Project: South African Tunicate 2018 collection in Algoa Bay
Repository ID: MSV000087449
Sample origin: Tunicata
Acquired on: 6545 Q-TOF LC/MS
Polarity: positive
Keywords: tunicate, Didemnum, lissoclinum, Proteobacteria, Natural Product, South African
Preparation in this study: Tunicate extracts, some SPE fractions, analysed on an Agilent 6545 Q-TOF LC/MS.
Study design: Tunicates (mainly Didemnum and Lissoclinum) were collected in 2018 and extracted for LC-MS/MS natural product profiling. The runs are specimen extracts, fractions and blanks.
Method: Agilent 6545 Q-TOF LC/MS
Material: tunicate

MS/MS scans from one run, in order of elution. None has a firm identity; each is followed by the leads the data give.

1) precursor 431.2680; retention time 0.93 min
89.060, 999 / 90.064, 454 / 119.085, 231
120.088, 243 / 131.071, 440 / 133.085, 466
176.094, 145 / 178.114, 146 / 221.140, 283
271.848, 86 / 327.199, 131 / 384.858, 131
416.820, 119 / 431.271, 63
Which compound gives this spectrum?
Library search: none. No confident formula. Small ions: 131.071 C6H11O3+, 119.085 C9H11+, 89.060 C4H9O2+.

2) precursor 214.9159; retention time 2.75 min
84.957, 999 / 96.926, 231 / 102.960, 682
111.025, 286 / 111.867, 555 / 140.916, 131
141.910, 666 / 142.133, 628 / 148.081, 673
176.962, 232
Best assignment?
Reads as inorganic or metal-containing ion. (p = 0.65)

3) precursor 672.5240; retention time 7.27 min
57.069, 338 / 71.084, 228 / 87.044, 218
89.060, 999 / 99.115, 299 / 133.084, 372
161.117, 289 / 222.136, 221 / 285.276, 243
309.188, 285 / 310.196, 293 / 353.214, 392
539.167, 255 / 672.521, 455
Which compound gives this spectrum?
Likely formula C34H70O11 ([M+NH4]+, ion C34H74NO11+).

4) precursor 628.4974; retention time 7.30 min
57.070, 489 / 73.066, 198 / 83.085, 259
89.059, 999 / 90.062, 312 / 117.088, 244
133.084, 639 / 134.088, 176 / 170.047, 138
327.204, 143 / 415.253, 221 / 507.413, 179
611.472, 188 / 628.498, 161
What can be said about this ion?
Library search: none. No confident formula. Losses from the precursor: NH3 to 611.472. Small ions: 89.059 C4H9O2+, 83.085 C6H11+, 57.070 C4H9+.

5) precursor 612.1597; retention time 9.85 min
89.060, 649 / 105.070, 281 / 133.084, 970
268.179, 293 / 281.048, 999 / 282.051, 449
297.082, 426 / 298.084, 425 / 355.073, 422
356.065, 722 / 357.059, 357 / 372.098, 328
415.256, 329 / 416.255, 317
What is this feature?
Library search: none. No confident formula. Small ions: 105.070 C8H9+, 89.060 C4H9O2+.

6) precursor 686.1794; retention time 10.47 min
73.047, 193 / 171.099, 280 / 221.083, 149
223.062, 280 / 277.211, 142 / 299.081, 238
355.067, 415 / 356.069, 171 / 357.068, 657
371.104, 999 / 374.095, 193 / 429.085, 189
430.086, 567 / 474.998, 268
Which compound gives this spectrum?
Reads as siloxane background ion. This scan alone may not settle the call. (p = 0.93)

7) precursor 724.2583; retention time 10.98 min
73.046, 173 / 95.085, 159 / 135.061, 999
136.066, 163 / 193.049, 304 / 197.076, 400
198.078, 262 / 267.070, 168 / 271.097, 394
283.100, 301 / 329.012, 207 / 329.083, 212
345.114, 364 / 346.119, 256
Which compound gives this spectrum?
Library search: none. No confident formula. Small ions: 95.085 C7H11+.

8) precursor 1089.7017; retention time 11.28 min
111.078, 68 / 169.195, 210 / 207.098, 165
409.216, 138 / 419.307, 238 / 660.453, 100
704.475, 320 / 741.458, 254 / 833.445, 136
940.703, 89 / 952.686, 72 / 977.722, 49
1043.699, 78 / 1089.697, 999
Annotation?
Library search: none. No confident formula. Losses from the precursor: CH2O2 to 1043.699. Small ions: 169.195 C12H25+.

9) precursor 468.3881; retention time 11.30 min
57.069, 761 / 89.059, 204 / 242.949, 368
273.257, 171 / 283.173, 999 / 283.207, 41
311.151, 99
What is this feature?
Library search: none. No confident formula. Small ions: 89.059 C4H9O2+, 57.069 C4H9+.

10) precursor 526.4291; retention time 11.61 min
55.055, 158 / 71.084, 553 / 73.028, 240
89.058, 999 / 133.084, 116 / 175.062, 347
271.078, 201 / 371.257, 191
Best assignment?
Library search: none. No confident formula. Small ions: 73.028 C3H5O2+, 55.055 C4H7+.

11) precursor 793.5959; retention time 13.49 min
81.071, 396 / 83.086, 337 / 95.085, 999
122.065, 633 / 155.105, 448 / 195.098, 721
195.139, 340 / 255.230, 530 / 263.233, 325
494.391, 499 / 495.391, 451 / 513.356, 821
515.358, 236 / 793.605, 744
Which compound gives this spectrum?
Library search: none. No confident formula. Small ions: 95.085 C7H11+, 83.086 C6H11+.

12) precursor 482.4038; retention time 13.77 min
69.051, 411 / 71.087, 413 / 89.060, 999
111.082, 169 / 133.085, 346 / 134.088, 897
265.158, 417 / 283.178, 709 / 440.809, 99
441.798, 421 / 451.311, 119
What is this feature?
Tentative composition C25H56NO7+. This spectrum alone may not be enough to confirm it.
